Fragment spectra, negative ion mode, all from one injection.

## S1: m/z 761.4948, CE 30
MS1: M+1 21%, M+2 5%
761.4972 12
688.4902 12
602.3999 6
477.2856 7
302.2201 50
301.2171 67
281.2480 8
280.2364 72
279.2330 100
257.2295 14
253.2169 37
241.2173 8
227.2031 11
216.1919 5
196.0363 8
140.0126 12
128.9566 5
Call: [M-H]- of PE 38:7, C43H72NO8P. The selected precursor is its M+1 isotope peak. Estimated probability 0.92. Eluted at 509 s.

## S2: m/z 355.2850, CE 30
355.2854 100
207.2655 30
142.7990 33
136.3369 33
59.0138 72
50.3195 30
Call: Ion formula C21H39O4-; adduct and structure open. A better scan would help confirm this. The spectrum may be mixed. Eluted at 509 s.

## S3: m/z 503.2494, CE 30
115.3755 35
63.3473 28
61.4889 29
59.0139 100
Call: Tentative composition C24H39O11-. Another ion of the same compound would help confirm this. Estimated probability 0.71. The spectrum may be mixed. Eluted at 509 s.
Peaks: m/z 59.0139 C2H3O2-

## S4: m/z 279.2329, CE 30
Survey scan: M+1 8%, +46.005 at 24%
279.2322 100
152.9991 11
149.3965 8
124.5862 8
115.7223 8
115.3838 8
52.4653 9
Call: Ion formula C18H31O2-; adduct and structure open. Possibly formed in the source. Eluted at 510 s.

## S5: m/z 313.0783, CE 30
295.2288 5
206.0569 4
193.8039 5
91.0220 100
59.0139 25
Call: Candidate ion formulas, none certain: C11H21O6S2-, score 0.29. The spectrum may be mixed. Eluted at 510 s.

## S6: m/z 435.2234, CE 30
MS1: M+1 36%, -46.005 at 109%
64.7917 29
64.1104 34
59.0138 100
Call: Tentative composition C20H35O10-. A better scan would help confirm this. Estimated probability 0.90. Eluted at 510 s.
Peaks: m/z 59.0138 C2H3O2-

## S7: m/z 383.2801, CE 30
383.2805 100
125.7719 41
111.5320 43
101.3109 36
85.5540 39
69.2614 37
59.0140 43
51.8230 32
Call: Ion formula C22H39O5-; adduct and structure open. A better scan would help confirm this. Some main peaks are unassigned, so the spectrum may be mixed. The spectrum may be mixed. Eluted at 510 s.

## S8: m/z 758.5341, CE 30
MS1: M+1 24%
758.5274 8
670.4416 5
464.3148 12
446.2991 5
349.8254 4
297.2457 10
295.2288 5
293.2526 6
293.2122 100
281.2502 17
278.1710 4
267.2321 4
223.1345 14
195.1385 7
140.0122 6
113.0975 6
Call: Tentatively the lipid PE O-36:3;O2 (C41H78NO9P, [M-H]-). Estimated probability 0.56. Eluted at 511 s.
Peaks: m/z 113.0975 C7H13O-; m/z 140.0122 C2H7NO4P-; m/z 195.1385 C12H19O2-; m/z 223.1345 C13H19O3-; m/z 267.2321 C17H31O2-; m/z 293.2122 C18H29O3-; m/z 295.2288 C18H31O3-; m/z 464.3148 C23H47NO6P-; m/z 758.5274 precursor

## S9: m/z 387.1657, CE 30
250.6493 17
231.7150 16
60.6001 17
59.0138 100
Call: Ion formula C18H27O9-; adduct and structure open. A better scan would help confirm this. Estimated probability 0.96. The spectrum may be mixed. Eluted at 511 s.
Peaks: m/z 59.0138 C2H3O2-

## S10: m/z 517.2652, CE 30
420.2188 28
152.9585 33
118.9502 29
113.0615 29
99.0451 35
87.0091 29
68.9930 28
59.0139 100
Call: Tentative composition C25H41O11-. A better scan would help confirm this. Estimated probability 0.77. The spectrum may be mixed. Eluted at 511 s.
Peaks: m/z 59.0139 C2H3O2-; m/z 87.0091 C3H3O3-; m/z 99.0451 C5H7O2-; m/z 113.0615 C6H9O2-

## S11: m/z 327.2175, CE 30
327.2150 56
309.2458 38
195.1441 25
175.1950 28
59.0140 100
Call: Tentative composition C18H31O5-. Estimated probability 0.70. The spectrum may be mixed. Eluted at 511 s.
Peaks: m/z 59.0140 C2H3O2-; m/z 327.2150 precursor

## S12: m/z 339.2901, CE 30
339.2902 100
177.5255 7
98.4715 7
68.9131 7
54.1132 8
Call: Tentative composition C21H39O3-. A better scan would help confirm this. The spectrum may be mixed. Eluted at 512 s.

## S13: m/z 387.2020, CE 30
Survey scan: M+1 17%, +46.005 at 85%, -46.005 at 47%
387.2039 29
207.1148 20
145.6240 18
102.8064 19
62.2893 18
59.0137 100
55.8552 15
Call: Ion formula C19H31O8-; adduct and structure open. A better scan would help confirm this. Estimated probability 0.97. Eluted at 512 s.
Peaks: m/z 59.0137 C2H3O2-; m/z 387.2039 precursor

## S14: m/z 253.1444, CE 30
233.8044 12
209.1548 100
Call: C14H21O4-; most likely C14H22O4 as [M-H]-. No structure assigned. A better scan would help confirm this. Estimated probability 0.82. The spectrum may be mixed. Eluted at 512 s.
Peaks: m/z 209.1548 C13H21O2- loss of CO2
Structure candidates for C14H22O4 [M-H]-, most likely first: C=C1C(=O)OC(CCCCCCCC)C1C(=O)O: 0.23; 4-methyl-2-octyl-5-oxo-2H-furan-3-carboxylic acid, CCCCCCCCC1OC(=O)C(C)=C1C(=O)O: 0.03; something else: 0.74

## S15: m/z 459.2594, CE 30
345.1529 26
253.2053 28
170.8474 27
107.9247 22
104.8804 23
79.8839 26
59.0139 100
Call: Tentative composition C23H39O9-. A better scan would help confirm this. The spectrum may be mixed. Eluted at 512 s.

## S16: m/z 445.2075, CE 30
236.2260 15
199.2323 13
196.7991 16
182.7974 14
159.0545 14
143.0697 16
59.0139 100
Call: Tentative composition C21H33O10-. A better scan would help confirm this. Estimated probability 0.90. The spectrum may be mixed. Eluted at 512 s.
Peaks: m/z 59.0139 C2H3O2-

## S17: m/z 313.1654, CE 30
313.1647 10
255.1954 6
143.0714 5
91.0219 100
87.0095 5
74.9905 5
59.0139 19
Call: Tentative composition C16H25O6-. A better scan would help confirm this. Some main peaks are unassigned, so the spectrum may be mixed. The spectrum may be mixed. Eluted at 512 s.

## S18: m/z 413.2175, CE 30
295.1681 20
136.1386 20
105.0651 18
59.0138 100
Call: Tentative composition C21H33O8-. Estimated probability 0.54. The spectrum may be mixed. Eluted at 512 s.
Peaks: m/z 59.0138 C2H3O2-

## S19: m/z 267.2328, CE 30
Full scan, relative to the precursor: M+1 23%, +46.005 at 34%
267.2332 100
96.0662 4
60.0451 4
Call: Ion formula C17H31O2-; adduct and structure open. Possibly formed in the source. Eluted at 513 s.

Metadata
Source: Caenorhabditis elegans
MS platform: Thermo Orbitrap ID-X Tribrid
Study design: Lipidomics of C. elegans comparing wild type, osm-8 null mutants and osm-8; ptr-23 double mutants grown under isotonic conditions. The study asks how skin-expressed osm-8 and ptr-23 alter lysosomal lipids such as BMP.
Sample: medium: NGM plates with OP50, 51 mM NaCl; time: day 1 adult; genotype: wild type; method: negative mode lipidomics, C18; material: whole worms (day 1 adults)
Dataset: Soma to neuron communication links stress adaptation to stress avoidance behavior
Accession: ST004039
